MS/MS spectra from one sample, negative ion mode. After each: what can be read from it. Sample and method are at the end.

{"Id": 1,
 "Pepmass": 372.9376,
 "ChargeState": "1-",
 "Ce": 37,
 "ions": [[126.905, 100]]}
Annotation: Likely inorganic or metal-containing ion. Elutes at 11.6 min.

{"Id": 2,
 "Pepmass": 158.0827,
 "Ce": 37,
 "ions": [[72.046, 100, "C3H6NO- (C4H6O2 lost)"], [72.077, 26], [89.961, 26], [116.073, 27, "C5H10NO2- (C2H2O lost)"]]}
Annotation: C7H12NO3-; most likely C7H13NO3 as [M-H]-. No structure assigned. Elutes at 12.2 min.

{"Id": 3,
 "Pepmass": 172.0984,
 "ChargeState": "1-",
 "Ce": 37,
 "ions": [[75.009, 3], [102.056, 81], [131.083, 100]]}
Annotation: C8H14NO3-; most likely C8H15NO3 as [M-H]-. No structure assigned. Much of the strong signal is not assigned to this ion. Elutes at 11.9 min.

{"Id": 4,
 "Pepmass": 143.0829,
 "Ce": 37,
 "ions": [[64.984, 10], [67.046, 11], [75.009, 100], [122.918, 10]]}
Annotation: Ion formula C6H11N2O2-; adduct and structure open. Much of the strong signal is not assigned to this ion. The spectrum may be mixed. Elutes at 12.0 min.

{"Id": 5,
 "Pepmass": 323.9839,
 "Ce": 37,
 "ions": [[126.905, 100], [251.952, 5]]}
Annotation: Likely inorganic or metal-containing ion. The spectrum may be mixed. Elutes at 11.8 min.

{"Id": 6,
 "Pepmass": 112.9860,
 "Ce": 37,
 "ions": [[52.649, 3], [68.996, 100, "CF3- (CO2 lost)"], [72.398, 5], [108.845, 3], [112.986, 4, "C2F3O2- (precursor)"]]}
Annotation: C2F3O2-; most likely C2HF3O2 as [M-H]-. No structure assigned. Likely class: Carboxylic acids and derivatives. This scan alone may not settle the call. Elutes at 11.6 min.
Possible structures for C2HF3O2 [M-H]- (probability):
  Trifluoroacetic acid, O=C(O)C(F)(F)F 0.48
  2,2-difluoro-2-hydroxyacetyl fluoride, O=C(F)C(O)(F)F 0.13
  fluoro 2,2-difluoroacetate, O=C(OF)C(F)F 0.03
  other 0.36

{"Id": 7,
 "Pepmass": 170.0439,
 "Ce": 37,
 "ions": [[52.959, 6], [102.056, 100, "C4H8NO2- (CHNaO2 lost)"], [131.901, 7], [137.145, 6], [170.046, 6]]}
Annotation: Best ion formula, uncertain: C5H9NNaO4-. Another ion of the same compound would help confirm this. Elutes at 12.2 min.

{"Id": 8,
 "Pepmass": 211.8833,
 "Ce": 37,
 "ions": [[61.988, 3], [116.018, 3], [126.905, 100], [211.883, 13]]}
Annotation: Likely inorganic or metal-containing ion. Elutes at 11.9 min.

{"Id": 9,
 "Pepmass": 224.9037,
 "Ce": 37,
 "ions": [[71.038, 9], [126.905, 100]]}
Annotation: Likely inorganic or metal-containing ion. Elutes at 12.0 min.

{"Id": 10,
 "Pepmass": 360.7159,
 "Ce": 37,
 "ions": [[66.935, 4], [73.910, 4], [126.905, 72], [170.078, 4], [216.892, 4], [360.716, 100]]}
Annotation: Likely inorganic or metal-containing ion. Elutes at 11.6 min.

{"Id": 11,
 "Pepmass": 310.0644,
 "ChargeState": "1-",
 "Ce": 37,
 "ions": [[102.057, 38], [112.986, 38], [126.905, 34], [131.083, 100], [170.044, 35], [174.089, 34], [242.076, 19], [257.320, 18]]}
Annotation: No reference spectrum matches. No confident formula. The spectrum may be mixed. Elutes at 11.9 min.

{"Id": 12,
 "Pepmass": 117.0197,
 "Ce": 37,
 "ions": [[73.030, 100, "C3H5O2- (CO2 lost)"], [97.568, 14], [98.724, 13]]}
Annotation: Ion formula C4H5O4-; adduct and structure open. This scan alone may not settle the call. The spectrum may be mixed. Elutes at 11.6 min.

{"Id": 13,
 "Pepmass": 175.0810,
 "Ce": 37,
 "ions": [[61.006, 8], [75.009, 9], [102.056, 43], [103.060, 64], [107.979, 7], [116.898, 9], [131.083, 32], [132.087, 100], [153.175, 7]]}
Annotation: Ion formula C7H12NO4-; adduct and structure open. The selected precursor is its M+1 isotope peak. Elutes at 12.1 min.

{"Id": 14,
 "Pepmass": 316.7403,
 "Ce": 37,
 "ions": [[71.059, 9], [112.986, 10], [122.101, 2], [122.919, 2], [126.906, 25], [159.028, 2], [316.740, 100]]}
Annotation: Likely inorganic or metal-containing ion. Elutes at 11.9 min.

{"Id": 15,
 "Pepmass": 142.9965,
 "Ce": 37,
 "ions": [[59.014, 10, "C2H3O2- (CHNaO3 lost)"], [73.073, 11], [75.009, 100, "C2H3O3- (CHNaO2 lost)"], [139.148, 8]]}
Annotation: Best ion formula, uncertain: C3H4NaO5-. Another ion of the same compound would help confirm this. Elutes at 12.0 min.

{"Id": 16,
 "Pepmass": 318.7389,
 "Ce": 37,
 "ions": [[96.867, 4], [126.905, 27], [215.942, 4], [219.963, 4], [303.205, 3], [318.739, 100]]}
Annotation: Likely inorganic or metal-containing ion. Elutes at 12.2 min.

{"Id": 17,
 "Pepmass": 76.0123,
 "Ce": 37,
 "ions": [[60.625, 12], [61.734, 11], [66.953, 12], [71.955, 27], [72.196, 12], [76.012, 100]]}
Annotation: Ion formula C2H3O3-; adduct and structure open. The selected precursor is its M+1 isotope peak. Elutes at 11.9 min.

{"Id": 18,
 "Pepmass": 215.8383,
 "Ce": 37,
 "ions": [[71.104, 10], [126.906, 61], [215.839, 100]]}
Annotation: Likely inorganic or metal-containing ion. Elutes at 11.8 min.

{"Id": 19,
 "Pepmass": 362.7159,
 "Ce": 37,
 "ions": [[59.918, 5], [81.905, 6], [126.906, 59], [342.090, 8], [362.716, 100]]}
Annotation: Likely inorganic or metal-containing ion. Elutes at 12.0 min.

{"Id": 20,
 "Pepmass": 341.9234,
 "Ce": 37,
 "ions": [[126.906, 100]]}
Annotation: Likely inorganic or metal-containing ion. Elutes at 12.1 min.

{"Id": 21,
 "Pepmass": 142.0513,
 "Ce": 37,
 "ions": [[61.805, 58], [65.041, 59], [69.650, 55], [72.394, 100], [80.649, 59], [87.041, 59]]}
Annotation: Best ion formula, uncertain: C6H8NO3-. This scan alone may not settle the call. Much of the strong signal is not assigned to this ion. Elutes at 12.1 min.

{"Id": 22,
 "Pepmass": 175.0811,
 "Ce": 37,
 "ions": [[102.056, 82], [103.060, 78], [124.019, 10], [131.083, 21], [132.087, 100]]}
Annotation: Ion formula C7H12NO4-; adduct and structure open. The selected precursor is its M+1 isotope peak. Elutes at 11.6 min.

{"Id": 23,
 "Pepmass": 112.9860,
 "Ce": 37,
 "ions": [[68.996, 100, "CF3- (CO2 lost)"], [72.380, 8], [84.991, 4, "CF3O- (CO lost)"], [100.891, 3], [104.436, 3]]}
Annotation: C2F3O2-; most likely C2HF3O2 as [M-H]-. No structure assigned. Likely class: Carboxylic acids and derivatives. Elutes at 12.0 min.
Possible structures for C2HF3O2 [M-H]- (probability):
  Trifluoroacetic acid, O=C(O)C(F)(F)F 0.48
  2,2-difluoro-2-hydroxyacetyl fluoride, O=C(F)C(O)(F)F 0.15
  fluoro 2,2-difluoroacetate, O=C(OF)C(F)F 0.03
  other 0.34

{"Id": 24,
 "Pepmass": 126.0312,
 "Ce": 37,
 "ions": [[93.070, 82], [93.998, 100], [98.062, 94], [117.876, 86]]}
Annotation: Best ion formula, uncertain: C4H4N3O2-. Much of the strong signal is not assigned to this ion. The spectrum may be mixed. Elutes at 12.2 min.

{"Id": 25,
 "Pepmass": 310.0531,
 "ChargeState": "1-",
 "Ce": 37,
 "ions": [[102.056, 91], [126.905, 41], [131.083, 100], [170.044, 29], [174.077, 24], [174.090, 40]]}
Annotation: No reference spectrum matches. No confident formula. The spectrum may be mixed. Elutes at 11.8 min.

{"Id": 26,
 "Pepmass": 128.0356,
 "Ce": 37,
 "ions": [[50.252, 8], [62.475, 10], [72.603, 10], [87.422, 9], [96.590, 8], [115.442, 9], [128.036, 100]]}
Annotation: Ion formula C5H6NO3-; adduct and structure open. This scan alone may not settle the call. Elutes at 12.0 min.

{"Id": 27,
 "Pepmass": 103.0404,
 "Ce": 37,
 "ions": [[54.708, 4], [59.014, 100, "C2H3O2- (C2H4O lost)"], [72.274, 5], [82.493, 3], [103.040, 13, "C4H7O3- (precursor)"]]}
Annotation: Ion formula C4H7O3-; adduct and structure open. This scan alone may not settle the call. Elutes at 12.2 min.

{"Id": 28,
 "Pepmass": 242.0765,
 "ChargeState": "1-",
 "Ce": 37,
 "ions": [[102.056, 31, "C4H8NO2- (C3H5N2NaO3 lost)"], [130.088, 3], [131.083, 100, "C5H11N2O2- (C2H2NNaO3 lost)"], [170.044, 8, "C5H9NNaO4- (C2H4N2O lost)"], [174.077, 7, "C7H12NO4- (HN2NaO lost)"], [174.090, 32, "C6H12N3O3- (CHNaO2 lost)"]]}
Annotation: Best ion formula, uncertain: C7H13N3NaO5-. Another ion of the same compound would help confirm this. Elutes at 11.9 min.

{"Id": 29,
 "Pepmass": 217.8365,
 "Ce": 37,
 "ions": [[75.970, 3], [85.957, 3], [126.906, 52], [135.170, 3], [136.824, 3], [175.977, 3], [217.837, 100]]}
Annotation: Likely inorganic or metal-containing ion. Elutes at 11.9 min.

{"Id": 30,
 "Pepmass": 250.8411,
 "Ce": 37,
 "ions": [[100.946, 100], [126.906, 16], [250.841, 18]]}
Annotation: Likely inorganic or metal-containing ion. Elutes at 12.1 min.

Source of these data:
Sample origin: Mus musculus
Acquired on: Thermo Q Exactive Plus Orbitrap
Genotype: wild type
Material: primary hepatocytes
Time: 60 min after glutamine
Treatment: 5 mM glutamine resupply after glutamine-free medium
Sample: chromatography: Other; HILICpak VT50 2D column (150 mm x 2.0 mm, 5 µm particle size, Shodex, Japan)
Title: GLS2KO vs WT mouse hepatocytes
